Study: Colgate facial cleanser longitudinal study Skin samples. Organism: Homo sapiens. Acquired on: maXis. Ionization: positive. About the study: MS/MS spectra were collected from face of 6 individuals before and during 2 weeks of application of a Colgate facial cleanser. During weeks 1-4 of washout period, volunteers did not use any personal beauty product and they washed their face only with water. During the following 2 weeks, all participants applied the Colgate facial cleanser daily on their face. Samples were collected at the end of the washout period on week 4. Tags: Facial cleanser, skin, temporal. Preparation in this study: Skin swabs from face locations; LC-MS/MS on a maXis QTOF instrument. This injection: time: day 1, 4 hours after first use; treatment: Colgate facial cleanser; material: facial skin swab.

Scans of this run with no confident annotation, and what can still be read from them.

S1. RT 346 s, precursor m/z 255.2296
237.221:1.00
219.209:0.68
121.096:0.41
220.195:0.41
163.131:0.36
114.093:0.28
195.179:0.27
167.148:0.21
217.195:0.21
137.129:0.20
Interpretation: Neutral losses: 2 H2O to 219.209. A weak lead: FA 16:1, C16H30O2, [M+H]+. Some main peaks are unassigned, so the spectrum may be mixed.

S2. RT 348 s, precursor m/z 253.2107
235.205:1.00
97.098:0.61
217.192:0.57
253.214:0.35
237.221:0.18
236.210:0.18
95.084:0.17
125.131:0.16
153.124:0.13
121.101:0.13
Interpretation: No confident formula. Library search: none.

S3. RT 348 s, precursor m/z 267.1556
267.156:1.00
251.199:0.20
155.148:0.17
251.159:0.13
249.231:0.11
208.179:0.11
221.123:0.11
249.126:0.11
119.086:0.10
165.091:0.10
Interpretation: Tentative composition C13H24NaO4+. This scan alone may not settle the call.

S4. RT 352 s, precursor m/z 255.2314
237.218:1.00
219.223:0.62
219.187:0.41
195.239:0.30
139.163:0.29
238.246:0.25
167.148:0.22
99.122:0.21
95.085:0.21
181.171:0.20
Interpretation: No confident formula. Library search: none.

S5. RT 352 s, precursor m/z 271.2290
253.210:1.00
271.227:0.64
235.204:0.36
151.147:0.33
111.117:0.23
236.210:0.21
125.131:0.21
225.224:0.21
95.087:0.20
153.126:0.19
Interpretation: Neutral losses: CH2O2 to 225.224. No confident formula. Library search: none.

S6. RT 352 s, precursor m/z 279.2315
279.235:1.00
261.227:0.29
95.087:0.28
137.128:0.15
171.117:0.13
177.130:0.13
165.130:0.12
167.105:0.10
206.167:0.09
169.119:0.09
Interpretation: No confident formula. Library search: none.

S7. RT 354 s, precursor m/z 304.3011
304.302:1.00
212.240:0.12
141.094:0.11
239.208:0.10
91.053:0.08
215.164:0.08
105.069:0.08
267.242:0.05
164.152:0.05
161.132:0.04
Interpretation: Tentative composition C21H38N+.

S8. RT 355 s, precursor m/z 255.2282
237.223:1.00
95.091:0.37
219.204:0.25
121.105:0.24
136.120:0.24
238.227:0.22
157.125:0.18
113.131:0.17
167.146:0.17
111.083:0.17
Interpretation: No confident formula. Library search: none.

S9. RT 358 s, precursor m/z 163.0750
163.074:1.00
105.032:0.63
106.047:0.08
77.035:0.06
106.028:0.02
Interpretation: Tentative composition C10H11O2+. This scan alone may not settle the call.

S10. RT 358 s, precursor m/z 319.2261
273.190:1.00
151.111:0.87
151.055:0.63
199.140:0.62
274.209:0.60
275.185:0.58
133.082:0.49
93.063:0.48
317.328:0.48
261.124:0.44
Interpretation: No confident formula. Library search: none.

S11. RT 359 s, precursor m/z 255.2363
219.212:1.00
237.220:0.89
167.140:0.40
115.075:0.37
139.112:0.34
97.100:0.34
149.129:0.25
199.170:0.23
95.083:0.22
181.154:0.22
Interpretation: No confident formula. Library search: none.

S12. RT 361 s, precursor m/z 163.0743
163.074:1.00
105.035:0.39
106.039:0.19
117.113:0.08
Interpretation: Tentative composition C10H11O2+. This scan alone may not settle the call.

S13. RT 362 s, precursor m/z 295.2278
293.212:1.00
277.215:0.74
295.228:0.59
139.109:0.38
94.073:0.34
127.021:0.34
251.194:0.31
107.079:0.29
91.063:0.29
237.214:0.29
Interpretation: Tentative composition C18H31O3+. Some main peaks are unassigned, so the spectrum may be mixed.

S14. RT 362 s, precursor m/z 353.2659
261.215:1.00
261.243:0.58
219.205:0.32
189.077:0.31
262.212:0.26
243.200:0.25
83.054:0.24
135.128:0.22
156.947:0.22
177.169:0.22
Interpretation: Ion formula C21H37O4+; adduct and structure open. This scan alone may not settle the call. Some main peaks are unassigned, so the spectrum may be mixed.

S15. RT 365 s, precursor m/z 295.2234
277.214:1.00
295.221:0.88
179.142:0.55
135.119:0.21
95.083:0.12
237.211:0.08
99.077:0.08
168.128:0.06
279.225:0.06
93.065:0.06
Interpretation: Neutral losses: H2O to 277.214. Formula candidates: C13H31N2O5+, score 0.13. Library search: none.

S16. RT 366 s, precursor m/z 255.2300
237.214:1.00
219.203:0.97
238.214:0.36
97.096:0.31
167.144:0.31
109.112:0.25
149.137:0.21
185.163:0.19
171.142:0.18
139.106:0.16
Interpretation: Tentative composition C16H31O2+. Some main peaks are unassigned, so the spectrum may be mixed.

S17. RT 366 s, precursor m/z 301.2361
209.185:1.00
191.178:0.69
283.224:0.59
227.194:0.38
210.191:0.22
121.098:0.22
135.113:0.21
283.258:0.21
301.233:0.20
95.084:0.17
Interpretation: Ion formula C17H33O4+; adduct and structure open. This scan alone may not settle the call. Some main peaks are unassigned, so the spectrum may be mixed.

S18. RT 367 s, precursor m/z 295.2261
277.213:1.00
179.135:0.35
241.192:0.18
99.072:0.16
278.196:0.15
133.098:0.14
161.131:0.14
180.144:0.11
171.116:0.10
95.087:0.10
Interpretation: Fragments with one fitting formula: 95.087 C7H11+. No confident formula. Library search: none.

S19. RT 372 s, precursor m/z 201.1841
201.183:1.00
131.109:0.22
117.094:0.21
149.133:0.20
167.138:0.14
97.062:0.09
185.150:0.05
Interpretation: Ion C12H25O2+, likely [M+H]+ of C12H24O2; structure open.

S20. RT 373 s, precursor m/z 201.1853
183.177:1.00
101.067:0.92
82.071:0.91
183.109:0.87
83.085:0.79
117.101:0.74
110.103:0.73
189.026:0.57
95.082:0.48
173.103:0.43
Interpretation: Fragments with one fitting formula: 83.085 C6H11+. No confident formula. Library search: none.

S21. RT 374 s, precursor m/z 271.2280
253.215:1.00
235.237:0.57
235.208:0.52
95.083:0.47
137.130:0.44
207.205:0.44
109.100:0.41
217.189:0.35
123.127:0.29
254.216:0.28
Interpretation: Neutral losses: 2 H2O to 235.208. Ion formula C16H31O3+; adduct and structure open. This scan alone may not settle the call. Some main peaks are unassigned, so the spectrum may be mixed.

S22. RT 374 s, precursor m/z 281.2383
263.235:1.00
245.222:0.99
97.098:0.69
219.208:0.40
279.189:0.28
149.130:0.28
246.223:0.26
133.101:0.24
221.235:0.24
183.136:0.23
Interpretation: No confident formula. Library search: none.

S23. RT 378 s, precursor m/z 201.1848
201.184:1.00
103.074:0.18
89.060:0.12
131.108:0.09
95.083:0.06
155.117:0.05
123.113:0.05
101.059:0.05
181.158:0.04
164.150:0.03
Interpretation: Ion formula C12H25O2+; adduct and structure open. This scan alone may not settle the call.

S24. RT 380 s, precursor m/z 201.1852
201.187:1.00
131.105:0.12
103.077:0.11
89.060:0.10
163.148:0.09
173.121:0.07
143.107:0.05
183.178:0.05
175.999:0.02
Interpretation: Fragments with one fitting formula: 89.060 C4H9O2+. Possible markers: 89.060 (polyethylene glycol unit). No confident formula. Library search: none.

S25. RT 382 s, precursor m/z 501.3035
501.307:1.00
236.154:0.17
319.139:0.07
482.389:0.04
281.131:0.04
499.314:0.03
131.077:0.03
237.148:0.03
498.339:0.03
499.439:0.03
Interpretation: Ion formula C24H46NaO9+; adduct and structure open. This scan alone may not settle the call.

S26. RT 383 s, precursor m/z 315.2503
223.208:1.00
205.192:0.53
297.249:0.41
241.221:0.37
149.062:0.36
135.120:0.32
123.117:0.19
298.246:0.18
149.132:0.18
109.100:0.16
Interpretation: Ion formula C18H35O4+; adduct and structure open. This scan alone may not settle the call. Some main peaks are unassigned, so the spectrum may be mixed.

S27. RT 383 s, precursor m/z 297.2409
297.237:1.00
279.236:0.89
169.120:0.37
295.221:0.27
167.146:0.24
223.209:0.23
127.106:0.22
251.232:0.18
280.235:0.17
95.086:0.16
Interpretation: Fragments with one fitting formula: 95.086 C7H11+. No confident formula. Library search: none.

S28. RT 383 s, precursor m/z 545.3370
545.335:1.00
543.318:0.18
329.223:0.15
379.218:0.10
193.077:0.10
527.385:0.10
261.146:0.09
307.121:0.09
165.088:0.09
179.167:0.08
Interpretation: Tentative composition C25H53O10S+. This scan alone may not settle the call.

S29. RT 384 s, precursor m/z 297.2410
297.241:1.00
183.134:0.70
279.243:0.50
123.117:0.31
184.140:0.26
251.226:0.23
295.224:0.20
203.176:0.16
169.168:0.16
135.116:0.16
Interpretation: Ion formula C18H33O3+; adduct and structure open. This scan alone may not settle the call. Some main peaks are unassigned, so the spectrum may be mixed.

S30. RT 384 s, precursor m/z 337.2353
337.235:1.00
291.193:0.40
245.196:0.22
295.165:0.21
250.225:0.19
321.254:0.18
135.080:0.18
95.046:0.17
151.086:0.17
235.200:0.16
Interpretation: Neutral losses: C2H6O to 291.193. Tentative composition C20H33O4+. This scan alone may not settle the call.

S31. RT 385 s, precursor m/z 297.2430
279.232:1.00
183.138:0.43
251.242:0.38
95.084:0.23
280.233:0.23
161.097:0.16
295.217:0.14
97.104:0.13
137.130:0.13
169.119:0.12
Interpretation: Neutral losses: H2O to 279.232. No confident formula. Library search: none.

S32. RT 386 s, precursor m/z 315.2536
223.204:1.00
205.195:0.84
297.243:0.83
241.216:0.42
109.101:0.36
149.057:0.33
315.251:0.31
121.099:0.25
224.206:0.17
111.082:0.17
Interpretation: Neutral losses: H2O to 297.243. A weak lead: MG 15:1, C18H34O4, [M+H]+. This scan alone may not settle the call. Confidence 0.54.

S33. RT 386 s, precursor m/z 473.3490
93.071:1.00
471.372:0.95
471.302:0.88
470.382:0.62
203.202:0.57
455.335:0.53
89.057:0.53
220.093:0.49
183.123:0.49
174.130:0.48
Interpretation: Tentative composition C26H49O7+. This scan alone may not settle the call.

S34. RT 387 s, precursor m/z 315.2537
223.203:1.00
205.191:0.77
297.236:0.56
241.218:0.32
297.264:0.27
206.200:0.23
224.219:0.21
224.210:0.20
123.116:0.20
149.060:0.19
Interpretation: Ion formula C18H35O4+; adduct and structure open. This scan alone may not settle the call. Some main peaks are unassigned, so the spectrum may be mixed.
